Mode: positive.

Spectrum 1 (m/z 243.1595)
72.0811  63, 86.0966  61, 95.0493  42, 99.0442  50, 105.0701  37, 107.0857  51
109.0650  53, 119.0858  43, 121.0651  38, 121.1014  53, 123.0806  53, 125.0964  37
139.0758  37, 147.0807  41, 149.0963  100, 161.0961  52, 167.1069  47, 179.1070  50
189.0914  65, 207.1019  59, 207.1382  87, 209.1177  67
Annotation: Losses from the precursor: 2 H2O to 207.1382. Low-mass fragments fit 167.1069 C10H15O2+, 139.0758 C8H11O2+, 125.0964 C8H13O+, 123.0806 C8H11O+, 121.1014 C9H13+, 109.0650 C7H9O+, 107.0857 C8H11+, 99.0442 C5H7O2+, 95.0493 C6H7O+, 86.0966 C5H12N+, 72.0811 C4H10N+. Elutes at 2.6 min.

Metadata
Source: Homo sapiens
Acquired on: Q Exactive
Study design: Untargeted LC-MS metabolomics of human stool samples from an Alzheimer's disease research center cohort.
Sample metadata: material: stool
Data set: U19 Stanford ADRC Samples
Keywords: metabolomics, stool samples
